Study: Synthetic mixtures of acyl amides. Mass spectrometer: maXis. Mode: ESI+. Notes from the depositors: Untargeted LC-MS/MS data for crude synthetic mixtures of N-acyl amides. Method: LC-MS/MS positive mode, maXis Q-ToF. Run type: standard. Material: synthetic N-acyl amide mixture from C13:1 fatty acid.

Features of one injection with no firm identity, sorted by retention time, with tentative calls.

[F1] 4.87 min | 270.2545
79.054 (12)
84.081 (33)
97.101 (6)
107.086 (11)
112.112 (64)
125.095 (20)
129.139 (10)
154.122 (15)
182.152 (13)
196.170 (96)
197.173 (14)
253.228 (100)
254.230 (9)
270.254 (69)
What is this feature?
Likely formula C15H31N3O ([M+H]+, ion C15H32N3O+). Likely class: Carboximidic acids and derivatives. (p = 0.83).
Assigned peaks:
m/z 79.054 C6H7+
m/z 84.081 C5H10N+
m/z 97.101 C7H13+
m/z 107.086 C8H11+
m/z 112.112 C7H14N+
m/z 125.095 C8H13O+
m/z 154.122 C9H16NO+
m/z 196.170 C12H22NO+ (C3H10N2 lost)
m/z 270.254 C15H32N3O+ precursor

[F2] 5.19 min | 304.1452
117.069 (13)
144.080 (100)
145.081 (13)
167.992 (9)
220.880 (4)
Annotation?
Likely formula C19H17N3O ([M+H]+, ion C19H18N3O+). Likely class: Indoles and derivatives. (p = 0.88).
Assigned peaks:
m/z 117.069 C9H9+
m/z 144.080 C10H10N+
Possible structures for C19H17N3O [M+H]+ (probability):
0.22 Cc1cccc2c1ccn2CC(=O)Nc1ccc2cc[nH]c2c1
0.11 N-(1H-indol-5-yl)-2-(4-methyl-1H-indol-1-yl)acetamide, Cc1cccc2c1ccn2CC(=O)Nc1ccc2[nH]ccc2c1
0.06 Cc1ccc2c(ccn2CC(=O)Nc2ccc3[nH]ccc3c2)c1
0.04 N-(1H-indol-6-yl)-2-(5-methyl-1H-indol-1-yl)acetamide, Cc1ccc2c(ccn2CC(=O)Nc2ccc3cc[nH]c3c2)c1
0.04 N-(1H-indol-4-yl)-2-(4-methyl-1H-indol-1-yl)acetamide, Cc1cccc2c1ccn2CC(=O)Nc1cccc2[nH]ccc12
0.53 something else

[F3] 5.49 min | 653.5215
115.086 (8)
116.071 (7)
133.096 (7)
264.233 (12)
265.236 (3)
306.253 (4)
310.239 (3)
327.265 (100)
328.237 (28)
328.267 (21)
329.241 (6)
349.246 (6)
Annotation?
Likely formula C18H34N2O3 ([2M+H]+, ion C36H69N4O6+). Likely class: Carboxylic acids and derivatives. This ion alone may not settle the call. (p = 0.86).
Assigned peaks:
m/z 115.086 C5H11N2O+
m/z 116.071 C5H10NO2+
m/z 133.096 C5H13N2O2+
m/z 306.253 C18H32N3O+
m/z 327.265 C18H35N2O3+
m/z 328.237 C20H30N3O+
m/z 349.246 C20H33N2O3+

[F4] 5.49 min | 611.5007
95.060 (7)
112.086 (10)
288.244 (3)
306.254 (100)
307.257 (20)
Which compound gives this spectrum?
The ion at 306.254 would be the monomer if this is a proton-bound dimer. By mass alone: 112.086 C5H10N3+, 95.060 C5H7N2+.

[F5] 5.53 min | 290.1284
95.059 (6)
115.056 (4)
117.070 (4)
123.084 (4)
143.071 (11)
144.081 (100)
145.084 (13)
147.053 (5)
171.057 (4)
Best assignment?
By mass alone: 144.081 C10H10N+, 143.071 C7H11O3+.

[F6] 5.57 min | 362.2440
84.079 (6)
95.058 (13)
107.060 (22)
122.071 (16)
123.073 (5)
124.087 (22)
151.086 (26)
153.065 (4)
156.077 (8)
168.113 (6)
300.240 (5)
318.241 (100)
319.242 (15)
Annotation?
Candidate ion formulas, none certain: C20H32N3O3+ (score 0.71, explains 76%). If right, neutral C20H31N3O3, [M+H]+. Assuming C20H32N3O3+: assigned ions: 168.113 C8H14N3O+, 156.077 C6H10N3O2+, 153.065 C7H9N2O2+, 151.086 C8H11N2O+, 124.087 C6H10N3+, 122.071 C6H8N3+, 107.060 C6H7N2+.

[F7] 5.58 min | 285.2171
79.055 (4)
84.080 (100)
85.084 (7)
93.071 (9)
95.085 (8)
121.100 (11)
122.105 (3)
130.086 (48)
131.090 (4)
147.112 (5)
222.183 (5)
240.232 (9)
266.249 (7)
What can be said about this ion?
Likely formula C15H28N2O3 ([M+H]+, ion C15H29N2O3+). Likely class: Carboxylic acids and derivatives. (p = 0.90).
Assigned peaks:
m/z 84.080 C5H10N+
m/z 95.085 C7H11+
m/z 121.100 C9H13+
m/z 130.086 C6H12NO2+
m/z 147.112 C6H15N2O2+

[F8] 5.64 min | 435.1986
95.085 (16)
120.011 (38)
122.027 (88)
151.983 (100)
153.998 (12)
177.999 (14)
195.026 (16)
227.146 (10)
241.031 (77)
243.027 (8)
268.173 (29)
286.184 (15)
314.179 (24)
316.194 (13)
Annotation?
By mass alone: 95.085 C7H11+.

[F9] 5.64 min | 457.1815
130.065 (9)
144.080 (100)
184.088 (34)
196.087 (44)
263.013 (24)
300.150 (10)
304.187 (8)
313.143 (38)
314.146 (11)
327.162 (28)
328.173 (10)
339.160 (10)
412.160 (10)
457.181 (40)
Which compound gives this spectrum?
By mass alone: 144.080 C10H10N+, 130.065 C9H8N+.

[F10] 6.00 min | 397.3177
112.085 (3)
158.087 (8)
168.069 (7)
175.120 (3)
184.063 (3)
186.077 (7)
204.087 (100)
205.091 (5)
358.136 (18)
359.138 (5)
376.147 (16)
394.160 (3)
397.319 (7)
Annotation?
Ion formula C21H41N4O3+; adduct and structure open. A better scan would help confirm this. Some main peaks are unassigned, so the spectrum may be mixed.

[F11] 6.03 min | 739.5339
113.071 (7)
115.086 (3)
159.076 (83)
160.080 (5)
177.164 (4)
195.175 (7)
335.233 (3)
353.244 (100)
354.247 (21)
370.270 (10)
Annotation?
A weak lead: FA 13:1 amide of citrulline, C19H35N3O4, [2M+H]+. This ion alone may not settle the call. (p = 0.55).
Assigned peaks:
m/z 113.071 C5H9N2O+
m/z 159.076 C6H11N2O3+
m/z 177.164 C13H21+
m/z 195.175 C13H23O+

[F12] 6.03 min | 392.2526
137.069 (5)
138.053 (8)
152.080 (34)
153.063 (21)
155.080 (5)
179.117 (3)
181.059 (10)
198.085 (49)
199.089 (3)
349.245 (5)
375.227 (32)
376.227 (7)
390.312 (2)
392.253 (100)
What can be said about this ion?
Probably FA 13:1 amide of citrulline, C19H35N3O4, as [M+Na]+. (p = 0.72).
Assigned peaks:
m/z 138.053 C5H9NNaO2+
m/z 152.080 C5H11N3NaO+
m/z 153.063 C5H10N2NaO2+
m/z 179.117 C10H15N2O+
m/z 181.059 C6H10N2NaO3+
m/z 198.085 C6H13N3NaO3+
m/z 349.245 C18H34N2NaO3+ (HNCO lost)
m/z 392.253 C19H35N3NaO4+ precursor

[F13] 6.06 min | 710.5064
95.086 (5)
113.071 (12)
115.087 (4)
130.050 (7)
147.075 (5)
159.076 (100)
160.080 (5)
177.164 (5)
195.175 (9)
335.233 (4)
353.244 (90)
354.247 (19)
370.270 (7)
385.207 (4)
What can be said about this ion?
Candidate ion formulas, none certain: C37H68N5O8+ (score 0.14, explains 96%). By mass alone: 159.076 C6H11N2O3+, 130.050 C5H8NO3+, 113.071 C5H9N2O+.

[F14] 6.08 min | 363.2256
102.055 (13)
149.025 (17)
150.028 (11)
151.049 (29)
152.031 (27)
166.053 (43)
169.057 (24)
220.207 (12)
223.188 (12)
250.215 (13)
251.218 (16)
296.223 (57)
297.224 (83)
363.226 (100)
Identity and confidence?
Tentative composition C18H32N2NaO4+. A better scan would help confirm this.

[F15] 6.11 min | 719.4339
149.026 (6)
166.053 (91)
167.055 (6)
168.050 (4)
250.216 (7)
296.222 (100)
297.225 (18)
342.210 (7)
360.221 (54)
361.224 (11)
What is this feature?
Likely formula C18H33NO4S ([2M+H]+, ion C36H67N2O8S2+). Likely class: Carboxylic acids and derivatives. This ion alone may not settle the call. (p = 0.83).
Assigned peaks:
m/z 149.026 C5H9O3S+
m/z 166.053 C5H12NO3S+
m/z 250.216 C16H28NO+
m/z 296.222 C17H30NO3+
m/z 360.221 C18H34NO4S+

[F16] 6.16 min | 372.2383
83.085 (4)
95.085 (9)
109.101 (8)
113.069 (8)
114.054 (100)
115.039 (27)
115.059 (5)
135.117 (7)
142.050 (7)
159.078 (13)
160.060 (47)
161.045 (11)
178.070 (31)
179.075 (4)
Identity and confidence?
Likely formula C19H33NO6 ([M+H]+, ion C19H34NO6+). Likely class: Carboxylic acids and derivatives. (p = 0.83).
Assigned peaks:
m/z 95.085 C7H11+
m/z 109.101 C8H13+
m/z 114.054 C5H8NO2+
m/z 115.039 C5H7O3+
m/z 135.117 C10H15+
m/z 142.050 C6H8NO3+
m/z 160.060 C6H10NO4+
m/z 161.045 C6H9O5+
m/z 178.070 C6H12NO5+
Possible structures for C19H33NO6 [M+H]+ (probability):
0.08 C=CCCCCCCCCCCC(=O)NC(CCC(O)C(=O)O)C(=O)O (in silico)
0.04 14-[(1-carboxy-4-oxobutyl)amino]-14-oxotetradecanoic acid, O=CCCC(NC(=O)CCCCCCCCCCCCC(=O)O)C(=O)O
0.88 something else

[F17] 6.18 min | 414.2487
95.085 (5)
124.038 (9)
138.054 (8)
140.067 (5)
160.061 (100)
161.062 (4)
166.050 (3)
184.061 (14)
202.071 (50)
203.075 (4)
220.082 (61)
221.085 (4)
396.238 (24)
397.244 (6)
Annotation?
Mass differences fit H2O to 396.238. By mass alone: 95.085 C7H11+.

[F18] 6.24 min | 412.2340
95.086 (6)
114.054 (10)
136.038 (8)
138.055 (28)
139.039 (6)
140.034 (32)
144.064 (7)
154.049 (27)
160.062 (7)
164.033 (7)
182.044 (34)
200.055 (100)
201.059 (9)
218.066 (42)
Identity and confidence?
Tentative composition C21H34NO7+. (p = 0.75).
Assigned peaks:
m/z 95.086 C7H11+
m/z 114.054 C5H8NO2+
m/z 136.038 C7H6NO2+
m/z 138.055 C7H8NO2+
m/z 139.039 C7H7O3+
m/z 140.034 C6H6NO3+
m/z 154.049 C7H8NO3+
m/z 164.033 C8H6NO3+
m/z 182.044 C8H8NO4+
m/z 200.055 C8H10NO5+
m/z 218.066 C8H12NO6+
Possible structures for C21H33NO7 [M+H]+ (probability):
0.40 CC(C)(C)OC(=O)NC1(C(=O)OC(C)(C)C)CC(=O)C2C(C(=O)OC(C)(C)C)C21
0.60 something else

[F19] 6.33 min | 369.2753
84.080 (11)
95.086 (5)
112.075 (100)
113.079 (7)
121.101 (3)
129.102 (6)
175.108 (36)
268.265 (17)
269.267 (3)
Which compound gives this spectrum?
Likely formula C20H36N2O4 ([M+H]+, ion C20H37N2O4+). (p = 0.87).
Assigned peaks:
m/z 84.080 C5H10N+
m/z 112.075 C6H10NO+
m/z 129.102 C6H13N2O+
m/z 175.108 C7H15N2O3+

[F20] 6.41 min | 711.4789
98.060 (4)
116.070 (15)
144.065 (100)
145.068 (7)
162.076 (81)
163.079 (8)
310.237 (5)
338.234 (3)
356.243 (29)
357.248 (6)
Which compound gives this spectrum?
A weak lead: FA 13:1 amide of aminoadipate, C19H33NO5, [2M+H]+. This ion alone may not settle the call. (p = 0.68).
Assigned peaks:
m/z 98.060 C5H8NO+
m/z 116.070 C5H10NO2+
m/z 144.065 C6H10NO3+
m/z 162.076 C6H12NO4+
m/z 310.237 C18H32NO3+
m/z 356.243 C19H34NO5+

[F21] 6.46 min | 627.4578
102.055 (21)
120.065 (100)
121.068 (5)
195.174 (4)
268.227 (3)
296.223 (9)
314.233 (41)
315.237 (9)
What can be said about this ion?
By mass alone: 120.065 C4H10NO3+, 102.055 C4H8NO2+.

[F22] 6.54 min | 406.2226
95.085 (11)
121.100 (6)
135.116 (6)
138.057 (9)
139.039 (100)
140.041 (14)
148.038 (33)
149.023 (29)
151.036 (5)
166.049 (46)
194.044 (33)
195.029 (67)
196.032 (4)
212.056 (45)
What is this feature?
Tentative composition C22H32NO6+. (p = 0.72).
Assigned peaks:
m/z 95.085 C7H11+
m/z 121.100 C9H13+
m/z 135.116 C10H15+
m/z 139.039 C7H7O3+
m/z 148.038 C8H6NO2+
m/z 149.023 C8H5O3+
m/z 166.049 C8H8NO3+
m/z 194.044 C9H8NO4+
m/z 195.029 C9H7O5+
m/z 212.056 C9H10NO5+

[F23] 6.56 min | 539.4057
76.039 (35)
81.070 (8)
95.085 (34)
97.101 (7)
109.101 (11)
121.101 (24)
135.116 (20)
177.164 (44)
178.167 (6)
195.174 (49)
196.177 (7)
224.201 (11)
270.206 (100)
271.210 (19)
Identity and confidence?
Tentative composition C30H55N2O6+. (p = 0.54).
Assigned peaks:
m/z 76.039 C2H6NO2+
m/z 81.070 C6H9+
m/z 95.085 C7H11+
m/z 97.101 C7H13+
m/z 109.101 C8H13+
m/z 121.101 C9H13+
m/z 135.116 C10H15+
m/z 177.164 C13H21+
m/z 195.174 C13H23O+
m/z 224.201 C14H26NO+
m/z 270.206 C15H28NO3+

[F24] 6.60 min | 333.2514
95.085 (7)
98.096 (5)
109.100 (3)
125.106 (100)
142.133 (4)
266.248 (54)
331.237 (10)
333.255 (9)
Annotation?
By mass alone: 125.106 C7H13N2+, 98.096 C6H12N+, 95.085 C7H11+.

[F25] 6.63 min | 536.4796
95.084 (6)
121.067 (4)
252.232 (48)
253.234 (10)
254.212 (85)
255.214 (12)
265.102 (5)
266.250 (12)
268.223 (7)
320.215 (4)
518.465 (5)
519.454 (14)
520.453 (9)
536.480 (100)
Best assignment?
Candidate ion formulas, none certain: C32H62N3O3+ (score 0.77, explains 40%). If right, neutral C32H61N3O3, [M+H]+. Assuming C32H62N3O3+: main product ions: 518.465 C32H60N3O2+, 254.212 C15H28NO2+, 252.232 C16H30NO+, 95.084 C7H11+.

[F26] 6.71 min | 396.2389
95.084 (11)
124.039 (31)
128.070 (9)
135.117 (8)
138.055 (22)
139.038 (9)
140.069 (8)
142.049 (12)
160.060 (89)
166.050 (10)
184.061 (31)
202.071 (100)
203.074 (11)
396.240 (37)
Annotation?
By mass alone: 142.049 C6H8NO3+, 138.055 C7H8NO2+, 135.117 C10H15+, 128.070 C6H10NO2+, 124.039 C6H6NO2+.

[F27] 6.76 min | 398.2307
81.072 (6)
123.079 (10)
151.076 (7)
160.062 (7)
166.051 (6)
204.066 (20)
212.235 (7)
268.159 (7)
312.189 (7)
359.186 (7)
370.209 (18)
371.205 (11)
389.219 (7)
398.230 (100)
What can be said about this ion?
Ion formula C22H33NNaO4+; adduct and structure open. This ion alone may not settle the call.

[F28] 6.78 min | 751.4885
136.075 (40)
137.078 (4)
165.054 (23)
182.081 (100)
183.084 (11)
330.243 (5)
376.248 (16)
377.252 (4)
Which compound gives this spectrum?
Tentative composition C44H67N2O8+. This ion alone may not settle the call. (p = 0.67).
Assigned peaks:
m/z 136.075 C8H10NO+
m/z 165.054 C9H9O3+
m/z 182.081 C9H12NO3+
m/z 330.243 C21H32NO2+
m/z 376.248 C22H34NO4+

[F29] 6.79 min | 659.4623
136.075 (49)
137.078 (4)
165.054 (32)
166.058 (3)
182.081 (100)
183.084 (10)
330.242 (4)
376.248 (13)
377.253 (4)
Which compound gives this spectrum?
Candidate ion formulas, none certain: C38H63N2O7+ (score 0.40, explains 89%). By mass alone: 136.075 C8H10NO+. Often a marker: 136.075 (tyrosine immonium); isomers are possible.
